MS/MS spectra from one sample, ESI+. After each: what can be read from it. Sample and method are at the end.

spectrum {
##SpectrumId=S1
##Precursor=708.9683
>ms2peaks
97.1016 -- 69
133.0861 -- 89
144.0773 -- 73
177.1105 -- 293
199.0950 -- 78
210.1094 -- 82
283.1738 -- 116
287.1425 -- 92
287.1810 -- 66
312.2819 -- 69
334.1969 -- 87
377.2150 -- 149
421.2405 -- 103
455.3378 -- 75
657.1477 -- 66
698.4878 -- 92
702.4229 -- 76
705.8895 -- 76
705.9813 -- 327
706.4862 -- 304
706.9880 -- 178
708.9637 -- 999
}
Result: Small ions: 133.0861 C6H13O3+, 97.1016 C7H13+. Often a marker: 133.0861 (polyethylene glycol unit); isomers are possible. Formula: undetermined. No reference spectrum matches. Retention 9.0 min.

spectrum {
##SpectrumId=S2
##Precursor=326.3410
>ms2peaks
96.0916 -- 34
102.0937 -- 25
111.0812 -- 18
116.1050 -- 22
130.1222 -- 21 = C7H16NO+ loss of C14H28
140.1116 -- 26
172.1683 -- 18 = C10H22NO+ loss of C11H22
214.2171 -- 26
256.2620 -- 292 = C16H34NO+ loss of C5H10
257.2642 -- 58
284.2921 -- 22
326.3409 -- 999 = C21H44NO+ (precursor)
}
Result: [M+H]+ of C21H43NO; probably amylamine-C16:0, CCCCCCCCCCCCCCCC(=O)NCCCCC or a near isomer. A better scan would help confirm this. Confidence 0.75. Retention 9.1 min.
Candidates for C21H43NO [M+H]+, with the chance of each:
  amylamine-C16:0, CCCCCCCCCCCCCCCC(=O)NCCCCC, p=25%
  N-dodecylnonanamide, CCCCCCCCCCCCNC(=O)CCCCCCCC, p=5%
  N-(3-methylbutyl)hexadecanamide, CCCCCCCCCCCCCCCC(=O)NCCC(C)C, p=3%
  other, p=67%

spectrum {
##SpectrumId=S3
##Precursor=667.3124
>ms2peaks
421.2367 -- 44
422.2444 -- 49
465.2273 -- 104
466.2338 -- 80
493.2591 -- 47
503.2426 -- 120
504.2480 -- 80 = C29H34N3O5+ loss of C9H9NO2
521.2546 -- 76 = C32H33N4O3+ loss of C6H10O4
538.2587 -- 72 = C34H36NO5+ loss of C4H7N3O2
547.2326 -- 61 = C33H31N4O4+ loss of C5H12O3
548.2377 -- 63 = C30H34N3O7+ loss of C8H9N
563.2990 -- 98
565.2471 -- 78 = C35H35NO6+•
566.2473 -- 45
580.3037 -- 161 = C37H42NO5+ loss of CHN3O2
581.3019 -- 64 = C36H41N2O5+ loss of C2H2N2O2
589.2772 -- 68 = C36H37N4O4+ loss of C2H6O3
590.2812 -- 40 = C33H40N3O7+ loss of C5H3N
623.3161 -- 37
649.3039 -- 119
650.3025 -- 63
667.3124 -- 999 = C38H43N4O7+ (precursor)
}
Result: Ion formula probably C38H43N4O7+. Confidence 0.55. Retention 9.2 min.

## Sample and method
Source: Alcyonacea (coral)
MS platform: maXis 4G
Preparation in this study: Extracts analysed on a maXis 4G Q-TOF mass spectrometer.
Material: coral extract
Method: maXis 4G, LC-MS/MS
Dataset: SIO coral
Accession: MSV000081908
